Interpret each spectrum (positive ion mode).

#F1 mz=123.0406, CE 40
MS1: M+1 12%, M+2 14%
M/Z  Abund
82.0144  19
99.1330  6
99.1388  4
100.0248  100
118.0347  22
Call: Probably not a sample metabolite as such: magnesium adduct ion, MgC4H7N2O+. RT = 40 s

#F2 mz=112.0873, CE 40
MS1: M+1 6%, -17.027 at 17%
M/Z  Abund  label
68.0503  5  C4H6N+ (loss of CH4N2)
70.9806  10
83.0609  8  C4H7N2+ (loss of CH3N)
84.0119  5
84.0812  3
88.9909  19
95.0609  100  C5H7N2+ (loss of NH3)
102.0222  15
107.0013  23
112.0871  16  precursor
Call: Tentatively Histamine, NCCc1c[nH]cn1 (C5H9N3, [M+H]+). RT = 43 s.
Possible structures for C5H9N3 [M+H]+ (probability): Histamine, NCCc1c[nH]cn1 (67%) | something else (33%)

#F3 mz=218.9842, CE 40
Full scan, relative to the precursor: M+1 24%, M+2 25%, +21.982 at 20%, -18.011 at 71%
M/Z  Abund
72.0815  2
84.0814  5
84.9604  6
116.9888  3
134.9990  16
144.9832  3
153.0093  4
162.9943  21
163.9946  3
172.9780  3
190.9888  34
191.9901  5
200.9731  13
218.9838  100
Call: Mass differences fit CO to 190.9888. RT = 43 s

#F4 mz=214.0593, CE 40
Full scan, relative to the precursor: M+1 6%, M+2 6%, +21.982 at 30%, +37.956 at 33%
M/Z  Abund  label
70.0657  9  C4H8N+
72.0814  17  C4H10N+
74.0972  6  C4H12N+
84.0814  62  C5H10N+
85.0764  6  C4H9N2+
102.0915  23  C5H12NO+
112.1123  15
123.0925  5
155.0815  21
187.0573  6
190.9887  8
197.0777  6
198.0617  6
214.0592  100  precursor
Call: Tentatively Citrulline, NC(=O)NCCCC(N)C(=O)O (C6H13N3O3, [M+K]+). This ion alone may not settle the call. RT = 46 s

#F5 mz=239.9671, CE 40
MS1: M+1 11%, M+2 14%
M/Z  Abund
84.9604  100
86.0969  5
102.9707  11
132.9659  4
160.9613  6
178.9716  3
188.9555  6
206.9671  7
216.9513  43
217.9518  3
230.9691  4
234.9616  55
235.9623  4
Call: Reads as inorganic or metal-containing ion. RT = 43 s

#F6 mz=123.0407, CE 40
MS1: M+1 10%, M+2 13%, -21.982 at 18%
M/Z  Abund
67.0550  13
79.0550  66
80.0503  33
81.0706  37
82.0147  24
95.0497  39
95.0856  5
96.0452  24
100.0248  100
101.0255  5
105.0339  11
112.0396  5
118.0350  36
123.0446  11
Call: Probably not a sample metabolite as such: magnesium adduct ion, MgC4H7N2O+. RT = 34 s

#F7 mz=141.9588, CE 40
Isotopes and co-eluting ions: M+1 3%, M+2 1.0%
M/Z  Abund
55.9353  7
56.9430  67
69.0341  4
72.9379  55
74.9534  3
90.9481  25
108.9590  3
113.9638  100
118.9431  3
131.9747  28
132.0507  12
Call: Reads as inorganic or metal-containing ion. RT = 35 s

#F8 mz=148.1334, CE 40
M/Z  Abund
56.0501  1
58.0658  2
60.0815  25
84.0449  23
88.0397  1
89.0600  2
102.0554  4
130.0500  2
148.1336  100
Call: Ion formula C7H18NO2+; adduct and structure open. The spectrum may be mixed. RT = 46 s

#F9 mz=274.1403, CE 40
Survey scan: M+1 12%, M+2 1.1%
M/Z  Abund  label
81.0341  14  C5H5O+
83.0611  13  C4H7N2+
95.0609  91  C5H7N2+
96.0450  7  C5H6NO+
112.0870  36  C5H10N3+
124.0869  22  C6H10N3+
154.0971  12  C7H12N3O+
190.0974  58  C10H12N3O+ (loss of CH8O4)
194.0927  7  C9H12N3O2+ (loss of C2H8O3)
202.0978  7  C11H12N3O+ (loss of H8O4)
220.1082  16  C11H14N3O2+ (loss of 3 H2O)
238.1184  100
256.1294  19  C11H18N3O4+ (loss of H2O)
274.1401  65  precursor
Call: Likely formula C11H19N3O5 ([M+H]+, ion C11H20N3O5+). RT = 44 s.
Possible structures for C11H19N3O5 [M+H]+ (probability): O=CC(NCCc1c[nH]cn1)C(O)C(O)C(O)CO (in silico) (8%) | O=C(CNCCc1cnc[nH]1)C(O)C(O)C(O)CO (in silico) (5%) | something else (87%)

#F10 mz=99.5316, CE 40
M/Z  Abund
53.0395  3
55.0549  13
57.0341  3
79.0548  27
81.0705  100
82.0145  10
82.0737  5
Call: Unassigned. The spectrum may be mixed. RT = 40 s

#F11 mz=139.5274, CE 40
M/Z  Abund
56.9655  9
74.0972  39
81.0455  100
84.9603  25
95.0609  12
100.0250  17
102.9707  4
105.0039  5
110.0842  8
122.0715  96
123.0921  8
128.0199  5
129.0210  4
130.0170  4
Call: Unassigned. RT = 44 s

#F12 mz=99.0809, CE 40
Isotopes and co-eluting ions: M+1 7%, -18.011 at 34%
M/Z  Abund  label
55.0551  11  C4H7+ (loss of C2H4O)
57.0344  5  C3H5O+ (loss of C3H6)
79.0550  25
81.0705  100  C6H9+ (loss of H2O)
82.0740  4
87.0426  6
99.0811  13  precursor
Call: Likely formula C6H10O ([M+H]+, ion C6H11O+). RT = 39 s.
Possible structures for C6H10O [M+H]+ (probability): Cyclohexanone, O=C1CCCCC1 (18%) | 3-methylcyclopentanone, CC1CCC(=O)C1 (8%) | 4-hexen-3-one, CC=CC(=O)CC (7%) | something else (67%)

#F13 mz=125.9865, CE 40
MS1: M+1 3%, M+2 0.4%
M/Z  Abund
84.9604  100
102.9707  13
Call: Probably not a sample metabolite as such: calcium adduct ion, CaC3H4NO2+. RT = 43 s

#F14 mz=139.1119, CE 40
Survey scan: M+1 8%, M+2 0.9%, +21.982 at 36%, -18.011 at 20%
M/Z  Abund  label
54.9477  18
55.0550  11  C4H7+ (loss of C5H8O)
69.0342  100  C4H5O+ (loss of C5H10)
69.0707  14  C5H9+ (loss of C4H6O)
70.9426  24
83.0498  23  C5H7O+ (loss of C4H8)
93.0703  17  C7H9+ (loss of C2H6O)
95.0860  12  C7H11+ (loss of C2H4O)
97.0653  17  C6H9O+ (loss of C3H6)
111.9689  36
121.0287  40
121.1017  11  C9H13+ (loss of H2O)
129.9789  16
139.1121  55  precursor
Call: Likely formula C9H14O ([M+H]+, ion C9H15O+). RT = 33 s.
Possible structures for C9H14O [M+H]+ (probability): Isophorone, CC1=CC(=O)CC(C)(C)C1 (13%) | nona-1,3-dien-1-one, CCCCCC=CC=C=O (6%) | 3,5-dimethylcyclohept-2-en-1-one, CC1=CC(=O)CCC(C)C1 (5%) | 5-ethyl-3-methylcyclohex-2-en-1-one, CCC1CC(=O)C=C(C)C1 (4%) | something else (72%)

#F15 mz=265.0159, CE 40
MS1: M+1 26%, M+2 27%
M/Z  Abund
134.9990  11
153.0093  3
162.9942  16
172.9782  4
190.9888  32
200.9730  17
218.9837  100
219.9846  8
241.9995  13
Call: Reads as metal adduct ion. RT = 35 s

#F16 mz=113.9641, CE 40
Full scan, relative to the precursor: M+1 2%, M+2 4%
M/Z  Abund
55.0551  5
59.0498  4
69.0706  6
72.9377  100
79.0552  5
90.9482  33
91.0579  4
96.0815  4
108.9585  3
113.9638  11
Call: Probably not a sample metabolite as such: iron adduct ion, FeC2H4NO+. RT = 34 s

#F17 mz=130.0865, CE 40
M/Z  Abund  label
56.0503  6  C3H6N+ (loss of C3H6O2)
84.0451  53  C4H6NO+ (loss of C2H6O)
84.0813  100  C5H10N+ (loss of CH2O2)
85.0845  3
128.0196  3
130.0864  16  precursor
Call: Tentatively Pipecolic acid, O=C(O)C1CCCCN1 (C6H11NO2, [M+H]+). The spectrum may be mixed. RT = 45 s.
Possible structures for C6H11NO2 [M+H]+ (probability): Pipecolic acid, O=C(O)C1CCCCN1 (70%) | something else (30%)

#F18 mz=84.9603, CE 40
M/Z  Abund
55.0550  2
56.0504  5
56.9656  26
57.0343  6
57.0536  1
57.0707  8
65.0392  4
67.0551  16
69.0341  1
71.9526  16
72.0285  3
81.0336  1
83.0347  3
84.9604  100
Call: Mass differences fit CO to 56.9656. RT = 34 s

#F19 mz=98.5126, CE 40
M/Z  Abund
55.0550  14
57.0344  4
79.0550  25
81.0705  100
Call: Unknown. The spectrum may be mixed. RT = 33 s

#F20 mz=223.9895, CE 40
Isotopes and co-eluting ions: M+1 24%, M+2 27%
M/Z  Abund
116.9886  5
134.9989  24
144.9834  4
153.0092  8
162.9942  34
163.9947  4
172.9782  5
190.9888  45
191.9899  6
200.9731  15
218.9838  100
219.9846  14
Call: Reads as metal adduct ion. RT = 36 s

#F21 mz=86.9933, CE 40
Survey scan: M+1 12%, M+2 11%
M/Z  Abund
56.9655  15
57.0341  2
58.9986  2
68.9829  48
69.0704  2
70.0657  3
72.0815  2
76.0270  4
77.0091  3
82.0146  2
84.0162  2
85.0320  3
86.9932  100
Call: Mass differences fit H2O to 68.9829. RT = 43 s

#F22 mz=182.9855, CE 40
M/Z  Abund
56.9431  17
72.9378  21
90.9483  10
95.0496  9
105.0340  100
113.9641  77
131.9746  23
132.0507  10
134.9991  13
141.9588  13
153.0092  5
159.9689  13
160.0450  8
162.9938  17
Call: Reads as inorganic or metal-containing ion. The spectrum may be mixed. RT = 35 s

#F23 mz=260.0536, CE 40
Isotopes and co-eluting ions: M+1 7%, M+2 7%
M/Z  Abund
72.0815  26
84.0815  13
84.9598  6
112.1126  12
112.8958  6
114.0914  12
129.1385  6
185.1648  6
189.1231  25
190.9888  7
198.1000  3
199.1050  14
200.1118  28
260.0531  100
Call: Fragments with one fitting formula: 72.0815 C4H10N+. RT = 45 s

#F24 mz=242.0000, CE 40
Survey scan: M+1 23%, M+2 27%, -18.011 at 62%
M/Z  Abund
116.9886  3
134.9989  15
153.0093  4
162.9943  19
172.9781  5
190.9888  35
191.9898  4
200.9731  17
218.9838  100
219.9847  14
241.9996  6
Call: Reads as inorganic or metal-containing ion. RT = 35 s

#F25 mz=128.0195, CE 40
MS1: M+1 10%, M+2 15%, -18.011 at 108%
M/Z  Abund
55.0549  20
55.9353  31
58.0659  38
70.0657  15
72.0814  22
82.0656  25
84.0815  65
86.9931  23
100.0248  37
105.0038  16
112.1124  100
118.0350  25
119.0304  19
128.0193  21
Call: Mass differences fit CO to 100.0248. RT = 34 s

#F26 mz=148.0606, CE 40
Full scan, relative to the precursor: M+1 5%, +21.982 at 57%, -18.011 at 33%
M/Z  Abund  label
56.0503  6  C3H6N+ (loss of C2H4O4)
73.0846  4
84.0450  100  C4H6NO+ (loss of CH2O2 + H2O)
84.0815  17
85.0847  36
88.0401  3
102.0551  18  C4H8NO2+ (loss of CH2O2)
130.0503  13  C5H8NO3+ (loss of H2O)
131.0899  7
Call: [M+H]+ of C5H9NO4, probably glutamic acid, NC(CCC(=O)O)C(=O)O. Class: Carboxylic acids and derivatives. RT = 42 s.
Possible structures for C5H9NO4 [M+H]+ (probability): glutamic acid, NC(CCC(=O)O)C(=O)O (90%) | something else (10%)

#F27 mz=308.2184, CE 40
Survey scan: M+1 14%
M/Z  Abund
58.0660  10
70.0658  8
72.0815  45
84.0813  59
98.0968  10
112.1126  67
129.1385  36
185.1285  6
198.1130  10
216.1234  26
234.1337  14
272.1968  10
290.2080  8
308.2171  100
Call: Formula candidates: C13H30N3O5+ 0.09. Mass differences fit H2O to 290.2080. Fragments with one fitting formula: 129.1385 C7H17N2+, 112.1126 C7H14N+, 98.0968 C6H12N+, 84.0813 C5H10N+, 72.0815 C4H10N+, 70.0658 C4H8N+, 58.0660 C3H8N+. Often a marker: 84.0813 (lysine or pipecolate immonium); isomers are possible. RT = 34 s

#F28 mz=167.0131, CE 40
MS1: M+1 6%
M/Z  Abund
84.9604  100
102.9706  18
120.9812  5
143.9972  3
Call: Reads as inorganic or metal-containing ion. RT = 35 s

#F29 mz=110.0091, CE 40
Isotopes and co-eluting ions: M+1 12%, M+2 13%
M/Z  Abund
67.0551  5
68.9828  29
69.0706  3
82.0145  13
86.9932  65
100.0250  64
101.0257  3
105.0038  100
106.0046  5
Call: Probably not a sample metabolite as such: magnesium adduct ion, MgC3H4NO2+. RT = 34 s

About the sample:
Organism or sample type: Mus musculus
MS platform: ABI Sciex 5600 TripleTOF
Material: Feces
Treatment: ovariectomy plus saline injection
Run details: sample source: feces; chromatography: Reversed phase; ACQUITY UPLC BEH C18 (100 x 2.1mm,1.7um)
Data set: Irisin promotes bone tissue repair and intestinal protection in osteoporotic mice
